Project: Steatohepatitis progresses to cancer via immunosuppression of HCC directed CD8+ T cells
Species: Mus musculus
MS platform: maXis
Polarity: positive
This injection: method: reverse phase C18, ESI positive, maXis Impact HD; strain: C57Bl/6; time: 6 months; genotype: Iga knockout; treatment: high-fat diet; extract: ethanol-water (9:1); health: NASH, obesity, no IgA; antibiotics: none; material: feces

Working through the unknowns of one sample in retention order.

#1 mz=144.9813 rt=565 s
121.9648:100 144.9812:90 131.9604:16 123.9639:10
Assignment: Reads as inorganic or metal-containing ion.

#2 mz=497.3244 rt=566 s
155.0100:100[C3H8O5P+] 497.3244:72[C24H50O8P+ precursor] 229.0464:66[C6H14O7P+] 98.9832:45[H4O4P+] 423.2832:14 173.0163:14 495.3091:12 355.2865:11 495.4000:10 357.2350:10 495.3516:10 130.1630:9 363.2101:9 111.1123:9 458.3680:8 425.1423:8 217.1010:7 362.6768:7 444.2608:7 95.0807:7 246.1878:7 421.2426:7 438.3707:7 451.1463:7 476.3790:7 255.1629:6 325.2775:6 435.8120:6 459.2315:6 459.3875:6 462.9485:6 229.1947:6[C17H25+] 494.4268:6 274.0791:6 133.1007:6[C10H13+] 146.1037:6
Assignment: Tentatively the lipid LPG O-18:1 (C24H49O8P, [M+H]+).

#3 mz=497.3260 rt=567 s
155.0106:100[C3H8O5P+] 497.3238:66[C24H50O8P+ precursor] 229.0455:43[C6H14O7P+] 98.9813:23 495.3399:22 173.0220:15 423.2943:10 325.3088:10[C21H41O2+] 157.0163:7 97.0976:6 153.1590:6 83.0852:6[C6H11+] 249.2591:6 121.0993:4 476.3701:4 184.0639:4 185.0731:4 264.2856:4 327.3266:4 133.0863:4 143.0854:4 267.2702:4 307.2733:4 140.1561:4 156.0153:4 127.1447:3 140.0648:3 151.0741:3 162.9944:3 245.2254:3 115.0519:3 117.0763:3 189.1311:3 228.9701:3 358.2348:3 453.9283:3
Assignment: Likely the lipid LPG O-18:1 (C24H49O8P, [M+H]+).

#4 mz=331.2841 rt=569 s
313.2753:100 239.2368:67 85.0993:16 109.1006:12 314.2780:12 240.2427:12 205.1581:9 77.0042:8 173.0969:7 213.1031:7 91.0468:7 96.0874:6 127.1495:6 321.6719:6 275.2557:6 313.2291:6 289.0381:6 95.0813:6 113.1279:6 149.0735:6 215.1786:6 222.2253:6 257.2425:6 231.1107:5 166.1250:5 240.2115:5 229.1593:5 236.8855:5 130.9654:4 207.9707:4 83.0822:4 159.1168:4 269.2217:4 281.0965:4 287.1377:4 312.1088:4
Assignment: Composition C19H39O4+; not identified further.

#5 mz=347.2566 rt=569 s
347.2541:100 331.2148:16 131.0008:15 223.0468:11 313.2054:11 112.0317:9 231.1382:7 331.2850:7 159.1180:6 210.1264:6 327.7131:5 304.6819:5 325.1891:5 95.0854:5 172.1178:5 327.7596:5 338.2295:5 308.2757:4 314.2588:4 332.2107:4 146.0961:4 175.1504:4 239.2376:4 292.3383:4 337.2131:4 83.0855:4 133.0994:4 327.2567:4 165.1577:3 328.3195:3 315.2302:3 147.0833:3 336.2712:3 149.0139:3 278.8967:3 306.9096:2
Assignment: Mass differences fit CH4O to 315.2302. Fragments with one fitting formula: 146.0961 C10H12N+, 95.0854 C7H11+, 83.0855 C6H11+. No formula scored well. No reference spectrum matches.

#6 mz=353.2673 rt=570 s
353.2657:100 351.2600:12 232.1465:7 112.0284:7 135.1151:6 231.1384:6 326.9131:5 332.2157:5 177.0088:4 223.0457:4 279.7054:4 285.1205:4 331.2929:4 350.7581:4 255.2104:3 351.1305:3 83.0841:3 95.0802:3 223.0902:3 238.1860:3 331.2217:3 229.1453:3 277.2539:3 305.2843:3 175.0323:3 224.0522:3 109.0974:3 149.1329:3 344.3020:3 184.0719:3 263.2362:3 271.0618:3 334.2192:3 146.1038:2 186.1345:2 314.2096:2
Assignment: Composition C19H38NaO4+; not identified further. This ion alone may not settle the call.

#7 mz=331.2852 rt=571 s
239.2365:100[C16H31O+ (C3H8O3 lost)] 313.2743:89[C19H37O3+ (H2O lost)] 85.0986:59 314.2830:30 240.2381:22 311.1923:12 83.0838:12 277.1429:11 141.1584:10 172.0417:10 131.1068:9[C7H15O2+] 318.9150:9 75.0410:8 85.0616:8 253.1814:8 95.0833:8 275.2614:8 317.6834:7 228.9854:7 329.1050:7 97.0952:7 139.1452:6 205.1590:6 133.1001:6[C10H13+] 203.0436:6 231.9858:6 316.2762:6 109.0911:6 205.0335:6 218.1601:6 227.9115:6 142.1674:5 264.0997:5 276.2621:5 187.1486:5 280.0507:5
Assignment: Tentatively the lipid MG 16:0 (C19H38O4, [M+H]+).

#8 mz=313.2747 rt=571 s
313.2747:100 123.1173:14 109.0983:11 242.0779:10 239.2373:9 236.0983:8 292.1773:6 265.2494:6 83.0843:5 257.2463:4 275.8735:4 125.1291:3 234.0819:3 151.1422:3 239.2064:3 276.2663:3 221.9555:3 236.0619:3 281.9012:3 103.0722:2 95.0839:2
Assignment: Best ion formula, uncertain: C19H37O3+. This scan alone may not settle the call.

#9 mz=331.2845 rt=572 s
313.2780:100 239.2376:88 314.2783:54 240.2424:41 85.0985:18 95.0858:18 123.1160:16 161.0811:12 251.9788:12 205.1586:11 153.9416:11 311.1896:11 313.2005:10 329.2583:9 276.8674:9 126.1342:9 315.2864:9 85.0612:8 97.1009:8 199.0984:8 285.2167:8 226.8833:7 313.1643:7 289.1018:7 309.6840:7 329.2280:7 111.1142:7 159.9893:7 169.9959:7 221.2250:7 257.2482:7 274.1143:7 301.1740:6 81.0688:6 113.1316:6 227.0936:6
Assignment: Composition C19H39O4+; not identified further.

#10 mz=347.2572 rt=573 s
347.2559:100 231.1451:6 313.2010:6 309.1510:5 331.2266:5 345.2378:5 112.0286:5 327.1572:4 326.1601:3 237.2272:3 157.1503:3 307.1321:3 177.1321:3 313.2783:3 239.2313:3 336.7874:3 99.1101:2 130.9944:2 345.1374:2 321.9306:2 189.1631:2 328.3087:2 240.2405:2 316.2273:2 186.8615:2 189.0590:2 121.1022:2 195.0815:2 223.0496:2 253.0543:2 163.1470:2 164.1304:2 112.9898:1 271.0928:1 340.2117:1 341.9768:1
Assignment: Best ion formula, uncertain: C22H35O3+. This scan alone may not settle the call.

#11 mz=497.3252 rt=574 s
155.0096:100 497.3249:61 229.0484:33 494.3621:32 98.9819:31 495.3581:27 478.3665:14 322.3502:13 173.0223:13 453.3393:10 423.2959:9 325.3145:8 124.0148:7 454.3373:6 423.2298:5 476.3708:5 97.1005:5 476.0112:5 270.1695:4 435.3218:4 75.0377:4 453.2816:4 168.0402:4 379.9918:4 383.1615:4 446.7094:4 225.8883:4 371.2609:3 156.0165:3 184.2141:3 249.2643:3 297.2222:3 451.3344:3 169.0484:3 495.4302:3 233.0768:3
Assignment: Tentatively the lipid LPG O-18:1 (C24H49O8P, [M+H]+).

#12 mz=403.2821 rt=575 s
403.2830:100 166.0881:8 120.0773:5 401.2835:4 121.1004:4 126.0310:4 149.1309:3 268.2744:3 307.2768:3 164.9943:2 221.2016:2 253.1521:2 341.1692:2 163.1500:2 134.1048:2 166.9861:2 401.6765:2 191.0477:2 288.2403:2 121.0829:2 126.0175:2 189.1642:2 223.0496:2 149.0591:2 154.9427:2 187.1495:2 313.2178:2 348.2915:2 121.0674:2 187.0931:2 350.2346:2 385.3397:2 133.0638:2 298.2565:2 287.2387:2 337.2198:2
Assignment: Best ion formula, uncertain: C23H40NaO4+. This ion alone may not settle the call.

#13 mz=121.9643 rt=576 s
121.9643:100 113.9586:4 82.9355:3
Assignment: Reads as inorganic or metal-containing ion. This scan alone may not settle the call.

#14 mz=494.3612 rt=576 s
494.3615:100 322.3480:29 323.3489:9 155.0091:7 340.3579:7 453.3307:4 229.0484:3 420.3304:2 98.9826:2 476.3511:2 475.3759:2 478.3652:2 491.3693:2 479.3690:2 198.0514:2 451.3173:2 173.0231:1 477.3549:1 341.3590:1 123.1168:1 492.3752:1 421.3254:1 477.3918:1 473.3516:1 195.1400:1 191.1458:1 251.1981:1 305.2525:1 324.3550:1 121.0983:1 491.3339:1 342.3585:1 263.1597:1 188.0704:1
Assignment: Composition C25H53NO6P+; not identified further.

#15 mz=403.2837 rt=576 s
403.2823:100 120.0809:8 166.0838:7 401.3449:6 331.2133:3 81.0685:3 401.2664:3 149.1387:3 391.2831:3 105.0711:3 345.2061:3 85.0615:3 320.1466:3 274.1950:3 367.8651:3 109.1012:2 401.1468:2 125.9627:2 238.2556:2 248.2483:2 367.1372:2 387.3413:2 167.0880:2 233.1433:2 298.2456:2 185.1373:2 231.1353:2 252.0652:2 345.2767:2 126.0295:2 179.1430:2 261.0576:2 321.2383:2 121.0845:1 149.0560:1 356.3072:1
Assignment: Fragments with one fitting formula: 149.1387 C5H17N4O+, 120.0809 C8H10N+, 109.1012 C8H13+. Often a marker: 120.0809 (phenylalanine immonium); isomers are possible. No formula scored well. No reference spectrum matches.

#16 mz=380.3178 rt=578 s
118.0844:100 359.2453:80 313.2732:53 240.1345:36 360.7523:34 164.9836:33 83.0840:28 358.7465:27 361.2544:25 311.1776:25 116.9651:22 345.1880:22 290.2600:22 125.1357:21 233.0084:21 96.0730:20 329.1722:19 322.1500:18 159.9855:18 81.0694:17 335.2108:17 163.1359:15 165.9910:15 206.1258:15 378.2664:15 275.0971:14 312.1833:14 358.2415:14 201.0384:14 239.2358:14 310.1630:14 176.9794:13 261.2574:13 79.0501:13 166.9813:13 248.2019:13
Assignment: Fragments with one fitting formula: 81.0694 C6H9+. No formula scored well. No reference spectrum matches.
